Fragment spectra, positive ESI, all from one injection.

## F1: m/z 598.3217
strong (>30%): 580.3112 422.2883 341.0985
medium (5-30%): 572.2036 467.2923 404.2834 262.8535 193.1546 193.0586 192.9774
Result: Neutral losses: H2O to 580.3112, C6H8O6 to 422.2883. No formula scored well. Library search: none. Eluted at 7.4 min.

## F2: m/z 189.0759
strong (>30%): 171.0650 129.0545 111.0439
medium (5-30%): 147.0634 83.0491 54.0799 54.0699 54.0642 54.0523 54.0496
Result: C8H13O5+; most likely C8H12O5 as [M+H]+. No structure assigned. Eluted at 4.0 min.
Chance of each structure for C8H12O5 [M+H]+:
  [(2S,4R)-4-hydroxy-6-oxooxan-2-yl]methyl acetate, CC(=O)OCC1CC(O)CC(=O)O1: 0.09
  CC(=O)OC1CC2COC(O2)C1O: 0.08
  Isosorbide-2-acetate, CC(=O)OC1COC2C(O)COC12: 0.06
  none of these: 0.77
Annotated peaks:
  171.0650 = C8H11O4+ loss of H2O
  129.0545 = C6H9O3+ loss of C2H4O2
  111.0439 = C6H7O2+ loss of C2H6O3
  83.0491 = C5H7O+

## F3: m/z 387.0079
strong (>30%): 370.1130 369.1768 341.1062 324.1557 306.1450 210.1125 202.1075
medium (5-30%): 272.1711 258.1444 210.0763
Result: No formula scored well. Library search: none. Eluted at 1.3 min.

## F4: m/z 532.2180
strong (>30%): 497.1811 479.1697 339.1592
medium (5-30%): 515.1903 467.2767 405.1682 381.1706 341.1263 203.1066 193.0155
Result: Best ion formula, uncertain: C27H34NO10+. Eluted at 9.3 min.
Annotated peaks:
  515.1903 = C27H31O10+ loss of NH3
  497.1811 = C27H29O9+ loss of H2O + NH3
  479.1697 = C27H27O8+ loss of 2 H2O + NH3
  405.1682 = C25H25O5+
  339.1592 = C21H23O4+
  203.1066 = C13H15O2+

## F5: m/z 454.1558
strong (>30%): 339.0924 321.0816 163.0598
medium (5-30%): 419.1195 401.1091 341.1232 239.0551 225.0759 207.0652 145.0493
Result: No formula scored well. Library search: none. Eluted at 2.2 min.

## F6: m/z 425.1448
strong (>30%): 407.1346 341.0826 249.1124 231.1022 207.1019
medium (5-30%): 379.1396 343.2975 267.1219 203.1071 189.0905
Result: The ion is C20H25O10+. Eluted at 6.3 min.

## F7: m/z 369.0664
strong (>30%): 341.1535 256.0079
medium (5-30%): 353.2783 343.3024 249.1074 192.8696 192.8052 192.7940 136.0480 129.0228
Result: No formula scored well. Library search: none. Eluted at 1.0 min.

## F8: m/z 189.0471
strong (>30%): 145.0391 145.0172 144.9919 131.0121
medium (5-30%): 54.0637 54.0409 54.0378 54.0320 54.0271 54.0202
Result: Reads as magnesium adduct ion (MgC3H9N4O4+). A better scan would help confirm this. Eluted at 0.8 min.

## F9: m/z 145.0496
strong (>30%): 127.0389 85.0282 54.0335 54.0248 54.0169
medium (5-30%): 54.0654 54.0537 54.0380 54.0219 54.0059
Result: The ion is C6H9O4+. Some main peaks are unassigned, so the spectrum may be mixed. Eluted at 1.8 min.

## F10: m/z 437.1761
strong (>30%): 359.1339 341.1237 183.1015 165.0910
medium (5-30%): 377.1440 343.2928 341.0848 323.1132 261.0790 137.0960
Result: No formula scored well. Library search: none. Eluted at 4.4 min.

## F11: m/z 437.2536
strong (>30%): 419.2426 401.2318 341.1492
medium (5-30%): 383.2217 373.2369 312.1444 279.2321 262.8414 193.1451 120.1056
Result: Best ion formula, uncertain: C24H37O7+. Eluted at 9.2 min.
Annotated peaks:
  419.2426 = C24H35O6+ loss of H2O
  401.2318 = C24H33O5+ loss of 2 H2O
  383.2217 = C24H31O4+ loss of 3 H2O
  373.2369 = C23H33O4+ loss of CH2O2 + H2O
  279.2321 = C18H31O2+

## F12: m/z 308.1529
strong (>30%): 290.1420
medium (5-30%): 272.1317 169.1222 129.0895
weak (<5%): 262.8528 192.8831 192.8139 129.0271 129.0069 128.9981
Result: Neutral losses: H2O to 290.1420, 2 H2O to 272.1317. Ranked ion formulas (unconfirmed): C13H26NO5S+ (41% of fragment height). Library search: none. Eluted at 1.7 min.

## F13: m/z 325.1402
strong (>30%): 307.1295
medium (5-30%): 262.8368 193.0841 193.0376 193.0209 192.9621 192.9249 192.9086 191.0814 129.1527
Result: Best ion formula, uncertain: C15H21N2O6+. A better scan would help confirm this. Eluted at 5.0 min.

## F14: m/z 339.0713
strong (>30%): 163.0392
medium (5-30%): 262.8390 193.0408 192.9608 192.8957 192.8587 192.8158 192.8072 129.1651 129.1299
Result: Neutral losses: C6H8O6 to 163.0392. No formula scored well. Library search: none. Eluted at 3.4 min.

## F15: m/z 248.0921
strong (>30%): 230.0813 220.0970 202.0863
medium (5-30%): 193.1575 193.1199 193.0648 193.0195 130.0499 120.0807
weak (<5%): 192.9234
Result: Best ion formula, uncertain: C13H14NO4+. Eluted at 5.8 min.
Annotated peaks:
  230.0813 = C13H12NO3+ loss of H2O
  220.0970 = C12H14NO3+ loss of CO
  202.0863 = C12H12NO2+ loss of CH2O2
  130.0499 = C5H8NO3+
  120.0807 = C8H10N+

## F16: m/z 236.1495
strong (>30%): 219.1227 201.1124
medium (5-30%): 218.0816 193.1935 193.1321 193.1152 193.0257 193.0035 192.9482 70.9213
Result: Neutral losses: NH3 to 219.1227, H2O + NH3 to 201.1124. Ranked ion formulas (unconfirmed): C10H22NO5+ (37% of fragment height). Under C10H22NO5+: main product ions: 219.1227 C10H19O5+, 201.1124 C10H17O4+. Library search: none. Eluted at 5.6 min.

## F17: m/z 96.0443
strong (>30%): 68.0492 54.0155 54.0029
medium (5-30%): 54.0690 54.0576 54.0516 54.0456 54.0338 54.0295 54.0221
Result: C5H6NO+; most likely C5H5NO as [M+H]+. No structure assigned. Some main peaks are unassigned, so the spectrum may be mixed. Eluted at 1.0 min.

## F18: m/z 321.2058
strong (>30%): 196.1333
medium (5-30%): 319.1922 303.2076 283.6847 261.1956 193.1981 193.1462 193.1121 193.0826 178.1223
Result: Best ion formula, uncertain: C19H29O4+. Possibly formed in the source. Some main peaks are unassigned, so the spectrum may be mixed. Eluted at 8.4 min.

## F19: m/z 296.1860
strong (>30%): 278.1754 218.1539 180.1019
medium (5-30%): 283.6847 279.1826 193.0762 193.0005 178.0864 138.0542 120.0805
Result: Best ion formula, uncertain: C16H26NO4+. Eluted at 8.2 min.
Annotated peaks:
  279.1826 = C16H25NO3+•
  278.1754 = C16H24NO3+ loss of H2O
  218.1539 = C14H20NO+ loss of C2H6O3
  180.1019 = C10H14NO2+
  178.0864 = C10H12NO2+
  138.0542 = C7H8NO2+
  120.0805 = C8H10N+

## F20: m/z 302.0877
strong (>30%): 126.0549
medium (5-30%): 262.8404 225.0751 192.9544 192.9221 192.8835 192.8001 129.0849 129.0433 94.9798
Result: Neutral losses: C6H8O6 to 126.0549. No formula scored well. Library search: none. Eluted at 3.3 min.

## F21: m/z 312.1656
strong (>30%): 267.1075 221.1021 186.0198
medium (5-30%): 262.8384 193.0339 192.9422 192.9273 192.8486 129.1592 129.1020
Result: Neutral losses: C2H7N to 267.1075, C3H9NO2 to 221.1021. No formula scored well. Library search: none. Eluted at 4.0 min.

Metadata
Organism: Homo sapiens
Acquired on: LTQ Orbitrap
Study design: Postprandial urine metabolomics in a randomized, single-blinded, two-arm trial of bilberry (Vaccinium myrtillus) and blueberry (Vaccinium corymbosum) supplements. Urine was collected at baseline and several times after intake to follow metabolite kinetics. The data were used to test feature-based molecular networking with nutrition-specific spectral libraries.
Material: urine
Treatment: bilberry (Vaccinium myrtillus) supplement
Time: 48 h
Method: positive ionization, DDA, LTQ Orbitrap
Project: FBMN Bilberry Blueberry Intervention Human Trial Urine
